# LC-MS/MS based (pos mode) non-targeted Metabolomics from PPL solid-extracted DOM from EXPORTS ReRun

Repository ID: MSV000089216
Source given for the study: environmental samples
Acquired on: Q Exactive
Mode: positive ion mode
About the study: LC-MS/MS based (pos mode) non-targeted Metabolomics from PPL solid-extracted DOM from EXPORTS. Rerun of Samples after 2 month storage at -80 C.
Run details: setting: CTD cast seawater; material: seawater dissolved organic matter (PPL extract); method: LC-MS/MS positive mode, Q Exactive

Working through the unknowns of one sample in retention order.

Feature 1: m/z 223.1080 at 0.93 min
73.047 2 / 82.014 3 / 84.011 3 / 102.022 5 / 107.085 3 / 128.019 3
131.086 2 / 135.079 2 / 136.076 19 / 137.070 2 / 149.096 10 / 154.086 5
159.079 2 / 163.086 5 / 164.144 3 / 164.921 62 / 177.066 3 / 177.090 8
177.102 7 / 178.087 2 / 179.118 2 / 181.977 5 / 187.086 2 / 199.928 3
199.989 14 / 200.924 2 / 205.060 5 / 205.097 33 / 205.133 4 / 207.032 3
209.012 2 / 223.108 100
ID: Main product ions: 205.097 C11H13N2O2+, 177.102 C10H13N2O+, 163.086 C9H11N2O+, 154.086 C8H12NO2+, 149.096 C10H13O+, 136.076 C8H10NO+. Ion formula probably C11H15N2O3+.

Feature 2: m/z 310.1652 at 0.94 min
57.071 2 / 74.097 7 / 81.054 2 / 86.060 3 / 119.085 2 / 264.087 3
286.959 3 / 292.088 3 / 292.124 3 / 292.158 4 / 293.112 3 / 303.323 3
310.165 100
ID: Ion formula probably C16H24NO5+. A better scan would help confirm this.

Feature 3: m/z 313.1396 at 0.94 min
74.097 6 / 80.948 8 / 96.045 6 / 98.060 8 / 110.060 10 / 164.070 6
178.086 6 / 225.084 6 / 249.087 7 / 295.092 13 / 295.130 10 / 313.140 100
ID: Ion formula probably C14H21N2O6+. A better scan would help confirm this.

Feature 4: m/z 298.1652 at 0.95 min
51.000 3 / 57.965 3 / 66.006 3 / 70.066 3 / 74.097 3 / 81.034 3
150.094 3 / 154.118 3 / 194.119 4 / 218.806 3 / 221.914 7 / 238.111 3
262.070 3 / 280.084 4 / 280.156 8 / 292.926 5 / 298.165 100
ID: Ion formula probably C15H24NO5+. A better scan would help confirm this.

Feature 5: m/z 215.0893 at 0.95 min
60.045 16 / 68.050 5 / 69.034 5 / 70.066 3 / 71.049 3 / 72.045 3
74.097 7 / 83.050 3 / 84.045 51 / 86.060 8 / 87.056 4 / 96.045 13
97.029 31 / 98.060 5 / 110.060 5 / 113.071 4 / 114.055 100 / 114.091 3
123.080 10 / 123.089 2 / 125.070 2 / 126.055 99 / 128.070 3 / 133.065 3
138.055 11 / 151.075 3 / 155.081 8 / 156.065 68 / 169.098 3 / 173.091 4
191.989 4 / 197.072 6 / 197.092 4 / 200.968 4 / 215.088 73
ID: By mass alone: 156.065 C7H10NO3+, 96.045 C5H6NO+, 86.060 C4H8NO+, 84.045 C4H6NO+, 68.050 C4H6N+. Commonly read as 84.045 (glutamate or glutamine fragment), though other structures fit.

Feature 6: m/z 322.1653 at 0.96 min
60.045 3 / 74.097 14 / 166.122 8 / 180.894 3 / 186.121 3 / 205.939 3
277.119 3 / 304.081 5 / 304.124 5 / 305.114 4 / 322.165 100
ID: Ion formula probably C17H24NO5+. A better scan would help confirm this.

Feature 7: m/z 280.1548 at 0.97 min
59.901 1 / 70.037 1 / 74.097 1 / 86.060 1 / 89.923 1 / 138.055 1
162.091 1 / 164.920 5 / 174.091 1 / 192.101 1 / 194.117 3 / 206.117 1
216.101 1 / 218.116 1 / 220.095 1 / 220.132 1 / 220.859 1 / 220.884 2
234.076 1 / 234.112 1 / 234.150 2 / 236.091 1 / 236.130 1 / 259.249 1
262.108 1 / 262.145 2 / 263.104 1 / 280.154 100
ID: Composition C15H22NO4+; not identified further. A better scan would help confirm this.

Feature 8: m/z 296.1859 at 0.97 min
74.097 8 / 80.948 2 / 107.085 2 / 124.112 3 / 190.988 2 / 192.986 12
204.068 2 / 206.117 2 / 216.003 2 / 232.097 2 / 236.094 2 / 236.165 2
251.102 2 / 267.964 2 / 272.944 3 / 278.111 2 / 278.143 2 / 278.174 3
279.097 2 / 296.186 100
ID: Ion formula probably C16H26NO4+. A better scan would help confirm this.

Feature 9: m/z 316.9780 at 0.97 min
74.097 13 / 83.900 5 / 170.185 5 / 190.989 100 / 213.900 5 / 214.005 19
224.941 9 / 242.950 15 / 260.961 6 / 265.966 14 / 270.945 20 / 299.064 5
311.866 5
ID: Likely inorganic or metal-containing ion.

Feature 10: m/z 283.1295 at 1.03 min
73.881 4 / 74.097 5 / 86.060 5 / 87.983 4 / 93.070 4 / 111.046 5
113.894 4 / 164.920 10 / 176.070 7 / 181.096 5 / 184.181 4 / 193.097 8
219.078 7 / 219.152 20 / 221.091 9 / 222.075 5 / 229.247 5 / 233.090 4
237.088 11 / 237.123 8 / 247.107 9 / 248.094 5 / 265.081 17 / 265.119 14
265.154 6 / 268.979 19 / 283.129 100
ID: Ion formula probably C13H19N2O5+. A better scan would help confirm this.

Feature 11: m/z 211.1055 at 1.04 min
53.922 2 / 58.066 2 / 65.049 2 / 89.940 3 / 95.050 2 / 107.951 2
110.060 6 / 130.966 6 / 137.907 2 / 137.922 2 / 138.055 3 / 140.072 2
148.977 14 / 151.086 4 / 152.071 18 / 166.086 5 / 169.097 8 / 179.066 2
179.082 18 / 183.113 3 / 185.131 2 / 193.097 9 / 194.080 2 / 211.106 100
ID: Composition C8H16N2NaO3+; not identified further. Another ion of the same compound would help confirm this.

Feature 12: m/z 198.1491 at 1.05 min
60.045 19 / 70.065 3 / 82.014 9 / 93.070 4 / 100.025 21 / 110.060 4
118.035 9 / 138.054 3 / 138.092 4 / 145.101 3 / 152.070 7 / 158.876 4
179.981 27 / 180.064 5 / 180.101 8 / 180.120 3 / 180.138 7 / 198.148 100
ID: Ion formula probably C11H20NO2+. Possibly formed in the source.

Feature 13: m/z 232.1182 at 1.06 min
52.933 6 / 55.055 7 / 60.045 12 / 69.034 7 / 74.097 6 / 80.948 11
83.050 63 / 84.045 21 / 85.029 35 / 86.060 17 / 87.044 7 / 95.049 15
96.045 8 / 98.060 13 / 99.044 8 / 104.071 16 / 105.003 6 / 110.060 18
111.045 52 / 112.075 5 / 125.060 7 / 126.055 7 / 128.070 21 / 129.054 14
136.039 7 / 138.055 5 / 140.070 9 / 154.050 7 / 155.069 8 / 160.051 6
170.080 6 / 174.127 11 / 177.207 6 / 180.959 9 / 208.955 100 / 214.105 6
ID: Ion formula probably C10H18NO5+. Another ion of the same compound would help confirm this.

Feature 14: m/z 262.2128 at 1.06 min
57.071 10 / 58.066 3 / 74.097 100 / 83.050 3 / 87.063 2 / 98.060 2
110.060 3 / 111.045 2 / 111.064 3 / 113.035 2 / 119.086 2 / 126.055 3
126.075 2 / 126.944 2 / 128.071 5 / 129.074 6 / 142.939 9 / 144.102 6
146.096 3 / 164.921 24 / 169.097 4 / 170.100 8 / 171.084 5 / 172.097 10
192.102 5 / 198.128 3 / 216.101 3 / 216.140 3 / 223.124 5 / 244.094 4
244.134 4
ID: By mass alone: 144.102 C7H14NO2+, 74.097 C4H12N+.

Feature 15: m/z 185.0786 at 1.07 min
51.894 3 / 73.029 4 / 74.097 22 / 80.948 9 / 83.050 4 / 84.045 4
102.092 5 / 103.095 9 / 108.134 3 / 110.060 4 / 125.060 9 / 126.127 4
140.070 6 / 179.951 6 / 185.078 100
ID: By mass alone: 110.060 C6H8NO+, 73.029 C3H5O2+.

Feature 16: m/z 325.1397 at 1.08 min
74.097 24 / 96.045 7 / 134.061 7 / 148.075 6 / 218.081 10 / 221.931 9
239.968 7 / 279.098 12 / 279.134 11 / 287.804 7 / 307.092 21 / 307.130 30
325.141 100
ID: Peaks explained: 307.130 C15H19N2O5+, 279.134 C14H19N2O4+, 279.098 C13H15N2O5+, 218.081 C12H12NO3+, 134.061 C8H8NO+, 74.097 C4H12N+. Ion formula probably C15H21N2O6+.
